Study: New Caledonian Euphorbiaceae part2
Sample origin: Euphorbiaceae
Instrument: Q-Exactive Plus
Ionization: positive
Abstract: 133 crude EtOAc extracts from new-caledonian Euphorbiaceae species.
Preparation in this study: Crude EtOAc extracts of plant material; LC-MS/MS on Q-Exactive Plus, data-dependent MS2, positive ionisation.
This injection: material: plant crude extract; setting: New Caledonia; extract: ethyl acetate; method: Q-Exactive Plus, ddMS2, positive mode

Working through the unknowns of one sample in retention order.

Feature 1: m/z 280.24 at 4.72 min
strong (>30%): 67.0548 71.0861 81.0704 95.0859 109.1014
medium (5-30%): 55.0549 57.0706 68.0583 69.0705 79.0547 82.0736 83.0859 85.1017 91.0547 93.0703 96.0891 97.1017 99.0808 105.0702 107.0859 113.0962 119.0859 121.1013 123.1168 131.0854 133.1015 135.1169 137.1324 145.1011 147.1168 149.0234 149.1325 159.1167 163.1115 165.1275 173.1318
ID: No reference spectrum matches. No formula scored well. By mass alone: 165.1275 C11H17O+, 149.1325 C11H17+, 147.1168 C11H15+, 137.1324 C10H17+, 135.1169 C10H15+, 133.1015 C10H13+, 123.1168 C9H15+, 119.0859 C9H11+, 113.0962 C7H13O+, 109.1014 C8H13+, 107.0859 C8H11+, 105.0702 C8H9+, 99.0808 C6H11O+, 97.1017 C7H13+, 95.0859 C7H11+, 93.0703 C7H9+, 91.0547 C7H7+, 85.1017 C6H13+, 83.0859 C6H11+, 81.0704 C6H9+, 79.0547 C6H7+, 71.0861 C5H11+, 69.0705 C5H9+, 67.0548 C5H7+.

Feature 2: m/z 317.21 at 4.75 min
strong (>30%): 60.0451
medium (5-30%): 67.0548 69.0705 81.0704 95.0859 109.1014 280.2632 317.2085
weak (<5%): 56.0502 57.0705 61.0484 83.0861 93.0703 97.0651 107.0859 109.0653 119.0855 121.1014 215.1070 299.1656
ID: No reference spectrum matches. No formula scored well. By mass alone: 109.1014 C8H13+, 95.0859 C7H11+, 81.0704 C6H9+, 69.0705 C5H9+, 67.0548 C5H7+.

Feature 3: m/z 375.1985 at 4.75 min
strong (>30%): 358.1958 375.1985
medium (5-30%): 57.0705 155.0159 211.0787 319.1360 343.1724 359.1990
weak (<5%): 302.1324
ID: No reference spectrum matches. No formula scored well.

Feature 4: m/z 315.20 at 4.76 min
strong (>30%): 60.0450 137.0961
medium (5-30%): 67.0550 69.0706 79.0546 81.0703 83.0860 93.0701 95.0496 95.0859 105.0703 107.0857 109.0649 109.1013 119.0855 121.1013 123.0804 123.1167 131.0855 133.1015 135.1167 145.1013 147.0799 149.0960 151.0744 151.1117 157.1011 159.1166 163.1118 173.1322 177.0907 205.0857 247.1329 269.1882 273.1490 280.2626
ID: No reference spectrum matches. No formula scored well. By mass alone: 151.1117 C10H15O+, 137.0961 C9H13O+, 135.1167 C10H15+, 123.1167 C9H15+, 123.0804 C8H11O+, 109.1013 C8H13+, 109.0649 C7H9O+, 107.0857 C8H11+, 105.0703 C8H9+, 95.0859 C7H11+, 95.0496 C6H7O+, 93.0701 C7H9+, 83.0860 C6H11+, 81.0703 C6H9+, 79.0546 C6H7+, 60.0450 C2H6NO+.

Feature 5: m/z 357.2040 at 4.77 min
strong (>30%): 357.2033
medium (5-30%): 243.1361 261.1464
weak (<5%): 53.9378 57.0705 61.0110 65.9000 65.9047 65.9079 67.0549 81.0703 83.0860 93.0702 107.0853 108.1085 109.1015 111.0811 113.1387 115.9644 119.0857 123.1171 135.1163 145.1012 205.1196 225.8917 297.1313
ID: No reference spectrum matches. No formula scored well. By mass alone: 145.1012 C11H13+, 123.1171 C9H15+, 119.0857 C9H11+, 111.0811 C7H11O+, 109.1015 C8H13+, 107.0853 C8H11+, 93.0702 C7H9+, 83.0860 C6H11+, 81.0703 C6H9+, 67.0549 C5H7+, 57.0705 C4H9+.

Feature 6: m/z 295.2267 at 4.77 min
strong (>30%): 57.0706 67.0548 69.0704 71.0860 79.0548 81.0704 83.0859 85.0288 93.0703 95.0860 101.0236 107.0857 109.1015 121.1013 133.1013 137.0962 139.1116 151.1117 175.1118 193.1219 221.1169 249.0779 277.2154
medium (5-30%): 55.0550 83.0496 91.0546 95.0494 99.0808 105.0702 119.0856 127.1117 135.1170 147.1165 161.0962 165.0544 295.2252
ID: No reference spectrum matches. No formula scored well. By mass alone: 151.1117 C10H15O+, 147.1165 C11H15+, 139.1116 C9H15O+, 137.0962 C9H13O+, 135.1170 C10H15+, 133.1013 C10H13+, 127.1117 C8H15O+, 119.0856 C9H11+, 109.1015 C8H13+, 107.0857 C8H11+, 105.0702 C8H9+, 101.0236 C4H5O3+, 99.0808 C6H11O+, 95.0860 C7H11+, 95.0494 C6H7O+, 93.0703 C7H9+, 91.0546 C7H7+, 85.0288 C4H5O2+, 83.0859 C6H11+, 83.0496 C5H7O+, 81.0704 C6H9+, 79.0548 C6H7+, 71.0860 C5H11+, 69.0704 C5H9+, 67.0548 C5H7+. Possible markers: 91.0546 (benzyl or tropylium).

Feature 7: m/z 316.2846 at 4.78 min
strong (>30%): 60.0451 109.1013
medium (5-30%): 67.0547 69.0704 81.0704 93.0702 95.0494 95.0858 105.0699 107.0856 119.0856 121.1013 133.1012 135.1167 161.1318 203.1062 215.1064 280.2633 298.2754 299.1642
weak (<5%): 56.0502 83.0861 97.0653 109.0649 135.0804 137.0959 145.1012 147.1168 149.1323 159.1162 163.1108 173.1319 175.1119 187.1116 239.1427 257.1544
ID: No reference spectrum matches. No formula scored well. By mass alone: 109.1013 C8H13+, 107.0856 C8H11+, 105.0699 C8H9+, 95.0858 C7H11+, 95.0494 C6H7O+, 93.0702 C7H9+, 81.0704 C6H9+, 69.0704 C5H9+, 67.0547 C5H7+.

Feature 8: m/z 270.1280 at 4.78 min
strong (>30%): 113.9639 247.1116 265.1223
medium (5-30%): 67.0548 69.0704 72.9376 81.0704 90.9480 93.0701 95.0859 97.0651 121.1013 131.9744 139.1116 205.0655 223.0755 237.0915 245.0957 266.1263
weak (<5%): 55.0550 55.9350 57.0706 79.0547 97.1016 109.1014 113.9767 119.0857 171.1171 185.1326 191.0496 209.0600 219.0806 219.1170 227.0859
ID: Probably not a sample metabolite as such: iron adduct ion, FeC13H26O2+. (p = 0.74)

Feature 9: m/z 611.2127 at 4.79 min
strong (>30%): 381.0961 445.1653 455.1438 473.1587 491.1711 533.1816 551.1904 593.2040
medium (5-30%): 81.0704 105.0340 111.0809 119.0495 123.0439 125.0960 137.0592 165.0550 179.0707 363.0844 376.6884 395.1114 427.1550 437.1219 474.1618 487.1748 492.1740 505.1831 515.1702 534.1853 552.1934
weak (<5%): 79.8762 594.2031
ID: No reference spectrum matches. No formula scored well. By mass alone: 125.0960 C8H13O+, 123.0439 C7H7O2+, 111.0809 C7H11O+, 81.0704 C6H9+.

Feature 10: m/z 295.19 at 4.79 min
strong (>30%): 55.0549 57.0706 67.0548 69.0705 71.0861 79.0547 81.0703 83.0861 85.0289 93.0704 95.0495 95.0859 99.0808 101.0237 105.0702 107.0858 109.1014 119.0859 121.1012 127.1120 133.1012 135.1165 137.0962 139.1115 151.1116 173.1319 175.1116 193.1222 221.1169 249.0782 277.2165
medium (5-30%): 71.0498 123.1172 147.1169 191.1431 272.0944
ID: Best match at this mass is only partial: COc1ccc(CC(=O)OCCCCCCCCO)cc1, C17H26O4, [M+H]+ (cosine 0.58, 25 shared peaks). No formula scored well. By mass alone: 151.1116 C10H15O+, 147.1169 C11H15+, 139.1115 C9H15O+, 137.0962 C9H13O+, 135.1165 C10H15+, 133.1012 C10H13+, 127.1120 C8H15O+, 123.1172 C9H15+, 119.0859 C9H11+, 109.1014 C8H13+, 107.0858 C8H11+, 105.0702 C8H9+, 101.0237 C4H5O3+, 99.0808 C6H11O+, 95.0859 C7H11+, 95.0495 C6H7O+, 93.0704 C7H9+, 85.0289 C4H5O2+, 83.0861 C6H11+, 81.0703 C6H9+, 79.0547 C6H7+, 71.0861 C5H11+, 71.0498 C4H7O+, 69.0705 C5H9+, 67.0548 C5H7+.

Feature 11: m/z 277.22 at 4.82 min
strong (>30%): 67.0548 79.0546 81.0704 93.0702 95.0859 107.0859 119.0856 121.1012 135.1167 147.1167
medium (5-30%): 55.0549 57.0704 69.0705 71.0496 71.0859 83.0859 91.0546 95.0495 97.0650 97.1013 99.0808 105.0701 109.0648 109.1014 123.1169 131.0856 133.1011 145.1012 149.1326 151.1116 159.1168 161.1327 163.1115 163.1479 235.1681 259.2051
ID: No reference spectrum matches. No formula scored well. By mass alone: 71.0859 C5H11+, 71.0496 C4H7O+, 69.0705 C5H9+, 67.0548 C5H7+, 57.0704 C4H9+.

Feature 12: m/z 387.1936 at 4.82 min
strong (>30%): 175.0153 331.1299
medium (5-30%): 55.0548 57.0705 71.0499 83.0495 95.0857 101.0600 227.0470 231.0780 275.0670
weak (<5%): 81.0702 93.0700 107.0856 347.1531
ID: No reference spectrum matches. No formula scored well. By mass alone: 101.0600 C5H9O2+, 95.0857 C7H11+, 83.0495 C5H7O+, 57.0705 C4H9+, 55.0548 C4H7+.

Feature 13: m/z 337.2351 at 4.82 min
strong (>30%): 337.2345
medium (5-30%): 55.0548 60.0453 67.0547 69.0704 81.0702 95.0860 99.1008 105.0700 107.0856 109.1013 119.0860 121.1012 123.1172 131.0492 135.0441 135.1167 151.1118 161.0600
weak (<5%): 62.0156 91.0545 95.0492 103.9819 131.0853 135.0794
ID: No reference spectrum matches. No formula scored well. By mass alone: 135.1167 C10H15+, 131.0853 C10H11+, 123.1172 C9H15+, 119.0860 C9H11+, 109.1013 C8H13+, 107.0856 C8H11+, 105.0700 C8H9+, 95.0860 C7H11+, 95.0492 C6H7O+, 91.0545 C7H7+, 81.0702 C6H9+, 69.0704 C5H9+, 67.0547 C5H7+, 55.0548 C4H7+. Possible markers: 91.0545 (benzyl or tropylium).

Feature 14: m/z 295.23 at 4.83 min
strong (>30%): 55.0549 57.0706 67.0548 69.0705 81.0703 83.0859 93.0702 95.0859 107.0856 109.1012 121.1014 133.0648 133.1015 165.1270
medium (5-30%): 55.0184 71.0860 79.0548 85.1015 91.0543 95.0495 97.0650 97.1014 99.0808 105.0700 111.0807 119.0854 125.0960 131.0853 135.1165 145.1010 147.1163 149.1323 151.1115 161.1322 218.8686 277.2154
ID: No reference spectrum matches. No formula scored well. By mass alone: 95.0859 C7H11+, 95.0495 C6H7O+, 93.0702 C7H9+, 91.0543 C7H7+, 85.1015 C6H13+, 83.0859 C6H11+, 81.0703 C6H9+, 79.0548 C6H7+, 71.0860 C5H11+, 69.0705 C5H9+, 67.0548 C5H7+, 55.0184 C3H3O+. Possible markers: 91.0543 (benzyl or tropylium).

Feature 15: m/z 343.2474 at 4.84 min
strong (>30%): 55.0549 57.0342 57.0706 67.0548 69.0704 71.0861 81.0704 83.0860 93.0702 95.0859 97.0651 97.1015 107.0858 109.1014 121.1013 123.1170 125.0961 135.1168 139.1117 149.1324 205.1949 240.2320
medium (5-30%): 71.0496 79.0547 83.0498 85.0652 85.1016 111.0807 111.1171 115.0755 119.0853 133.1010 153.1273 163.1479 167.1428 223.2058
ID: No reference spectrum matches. No formula scored well. By mass alone: 163.1479 C12H19+, 153.1273 C10H17O+, 149.1324 C11H17+, 139.1117 C9H15O+, 135.1168 C10H15+, 133.1010 C10H13+, 125.0961 C8H13O+, 123.1170 C9H15+, 119.0853 C9H11+, 115.0755 C6H11O2+, 111.1171 C8H15+, 111.0807 C7H11O+, 109.1014 C8H13+, 107.0858 C8H11+, 97.1015 C7H13+, 97.0651 C6H9O+, 95.0859 C7H11+, 93.0702 C7H9+, 85.1016 C6H13+, 85.0652 C5H9O+, 83.0860 C6H11+, 83.0498 C5H7O+, 81.0704 C6H9+, 79.0547 C6H7+, 71.0861 C5H11+, 71.0496 C4H7O+, 69.0704 C5H9+, 67.0548 C5H7+.

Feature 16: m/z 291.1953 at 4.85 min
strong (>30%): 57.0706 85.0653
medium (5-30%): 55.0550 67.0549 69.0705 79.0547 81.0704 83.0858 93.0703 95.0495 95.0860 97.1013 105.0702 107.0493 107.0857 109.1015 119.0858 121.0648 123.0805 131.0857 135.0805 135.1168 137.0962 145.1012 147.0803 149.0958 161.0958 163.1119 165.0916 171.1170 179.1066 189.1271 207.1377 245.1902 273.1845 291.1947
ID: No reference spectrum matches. No formula scored well. By mass alone: 171.1170 C13H15+, 165.0916 C10H13O2+, 163.1119 C11H15O+, 145.1012 C11H13+, 137.0962 C9H13O+, 135.1168 C10H15+, 135.0805 C9H11O+, 131.0857 C10H11+, 123.0805 C8H11O+, 121.0648 C8H9O+, 119.0858 C9H11+, 109.1015 C8H13+, 107.0857 C8H11+, 107.0493 C7H7O+, 105.0702 C8H9+, 97.1013 C7H13+, 95.0860 C7H11+, 95.0495 C6H7O+, 93.0703 C7H9+, 85.0653 C5H9O+, 83.0858 C6H11+, 81.0704 C6H9+, 79.0547 C6H7+, 69.0705 C5H9+.
